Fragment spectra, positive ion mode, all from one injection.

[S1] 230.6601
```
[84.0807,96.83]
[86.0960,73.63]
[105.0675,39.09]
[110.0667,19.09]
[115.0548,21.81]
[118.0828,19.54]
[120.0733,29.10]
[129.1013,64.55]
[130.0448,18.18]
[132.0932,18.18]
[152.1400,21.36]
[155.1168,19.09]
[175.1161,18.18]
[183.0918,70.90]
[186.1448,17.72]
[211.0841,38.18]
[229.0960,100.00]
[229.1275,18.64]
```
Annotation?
No confident formula. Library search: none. Elutes at 82 s.

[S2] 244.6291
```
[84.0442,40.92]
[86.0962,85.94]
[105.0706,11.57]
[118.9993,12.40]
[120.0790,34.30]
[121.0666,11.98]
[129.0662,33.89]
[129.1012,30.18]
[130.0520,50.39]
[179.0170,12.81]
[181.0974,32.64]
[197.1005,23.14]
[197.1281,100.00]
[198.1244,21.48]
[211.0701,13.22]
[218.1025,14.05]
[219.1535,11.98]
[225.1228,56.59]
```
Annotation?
No confident formula. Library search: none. Elutes at 111 s.

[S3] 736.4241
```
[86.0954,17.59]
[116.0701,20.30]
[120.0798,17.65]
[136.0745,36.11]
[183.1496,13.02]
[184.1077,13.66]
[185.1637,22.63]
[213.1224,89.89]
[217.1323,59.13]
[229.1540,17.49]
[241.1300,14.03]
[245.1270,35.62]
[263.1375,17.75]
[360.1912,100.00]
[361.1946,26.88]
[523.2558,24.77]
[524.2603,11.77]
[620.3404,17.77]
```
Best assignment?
Fragments with one fitting formula: 116.0701 C5H10NO2+, 86.0954 C5H12N+. No confident formula. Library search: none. Elutes at 166 s.

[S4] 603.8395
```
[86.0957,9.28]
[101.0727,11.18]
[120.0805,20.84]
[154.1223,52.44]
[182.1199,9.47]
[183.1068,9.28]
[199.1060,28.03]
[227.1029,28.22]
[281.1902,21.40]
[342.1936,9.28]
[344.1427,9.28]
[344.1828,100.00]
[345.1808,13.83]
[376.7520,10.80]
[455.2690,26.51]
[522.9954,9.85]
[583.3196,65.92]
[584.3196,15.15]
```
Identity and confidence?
Fragments with one fitting formula: 86.0957 C5H12N+. No confident formula. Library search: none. Elutes at 204 s.

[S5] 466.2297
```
[84.0797,14.92] C5H10N+
[86.0963,45.63] C5H12N+
[87.0550,52.05] C3H7N2O+
[136.0764,36.13] C8H10NO+
[143.1170,100.00] C7H15N2O+
[165.0544,16.65] C9H9O3+
[171.1125,55.47] C8H15N2O2+
[182.0802,18.01] C9H12NO3+
[209.1395,17.38] C10H17N4O+
[216.0642,26.88] C12H10NO3+
[237.1302,16.27]
[262.0709,23.43] C13H12NO5+
[279.0964,45.63] C13H15N2O5+
[285.1569,26.27]
[286.1427,25.90] C17H20NO3+
[296.1234,85.45] C13H18N3O5+
[297.1299,17.88] C13H19N3O5+•
[360.6859,20.72]
```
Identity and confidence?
C21H32N5O7+; most likely C21H31N5O7 as [M+H]+. No structure assigned. Class: Polypeptides. Elutes at 101 s.
Structure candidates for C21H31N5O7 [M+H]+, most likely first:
- CC(C)CC(NC(=O)CN)C(=O)NC(CC(N)=O)C(=O)NC(Cc1ccc(O)cc1)C(=O)O (in silico): 17%
- CCC(C)C(NC(=O)CN)C(=O)NC(CC(N)=O)C(=O)NC(Cc1ccc(O)cc1)C(=O)O (in silico): 3%
- none of these: 80%

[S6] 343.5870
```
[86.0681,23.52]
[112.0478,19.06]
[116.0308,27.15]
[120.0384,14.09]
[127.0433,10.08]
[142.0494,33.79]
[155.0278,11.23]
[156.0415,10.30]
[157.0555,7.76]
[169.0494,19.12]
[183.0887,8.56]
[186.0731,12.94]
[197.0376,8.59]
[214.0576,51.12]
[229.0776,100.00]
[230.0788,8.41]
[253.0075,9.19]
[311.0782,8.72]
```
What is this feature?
Fragments with one fitting formula: 142.0494 C6H8NO3+. No confident formula. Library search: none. Elutes at 154 s.

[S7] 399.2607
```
[84.0810,3.34]
[86.0961,26.46] C5H12N+
[110.0712,3.71]
[116.0697,6.35] C5H10NO2+
[120.0793,3.23]
[129.1017,3.67]
[143.1176,11.54] C7H15N2O+
[167.0792,2.19]
[171.1124,11.55] C8H15N2O2+
[183.1487,2.75]
[185.1652,2.67]
[201.1228,14.54] C9H17N2O3+
[212.1034,2.94]
[215.1376,6.48] C10H19N2O3+
[229.1546,100.00] C11H21N2O3+
[230.1566,8.87]
[284.1970,3.54]
[357.2513,2.30]
```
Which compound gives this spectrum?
C19H35N4O5+; most likely C19H34N4O5 as [M+H]+. No structure assigned. A better scan would help confirm this. Elutes at 144 s.

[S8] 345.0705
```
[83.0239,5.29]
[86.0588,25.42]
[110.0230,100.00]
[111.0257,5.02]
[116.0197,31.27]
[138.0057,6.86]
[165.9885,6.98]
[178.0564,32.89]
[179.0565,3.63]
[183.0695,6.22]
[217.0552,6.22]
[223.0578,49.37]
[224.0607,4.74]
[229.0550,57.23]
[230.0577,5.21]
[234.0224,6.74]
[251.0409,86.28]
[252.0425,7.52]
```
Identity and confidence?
Fragments with one fitting formula: 110.0230 C5H4NO2+, 86.0588 C4H8NO+, 83.0239 C3H3N2O+. No confident formula. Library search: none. Elutes at 158 s.

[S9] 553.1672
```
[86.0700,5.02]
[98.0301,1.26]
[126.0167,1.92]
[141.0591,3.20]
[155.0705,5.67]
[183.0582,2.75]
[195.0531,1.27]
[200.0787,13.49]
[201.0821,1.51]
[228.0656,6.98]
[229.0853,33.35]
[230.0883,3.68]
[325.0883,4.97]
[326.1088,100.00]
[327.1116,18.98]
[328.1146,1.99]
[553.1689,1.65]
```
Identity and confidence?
Fragments with one fitting formula: 155.0705 C8H11O3+, 86.0700 C3H8N3+. No confident formula. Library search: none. Elutes at 153 s.

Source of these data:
Source given for the study: Homo sapiens
Mass spectrometer: maXis
Study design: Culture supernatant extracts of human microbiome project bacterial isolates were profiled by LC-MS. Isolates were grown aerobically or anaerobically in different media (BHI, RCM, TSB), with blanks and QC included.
Extract: SPE, 100% methanol elution
Setting: aerobic
Method: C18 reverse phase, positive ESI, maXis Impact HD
Material: culture supernatant
Medium: tryptic soy broth
Project: HMP cultures full set
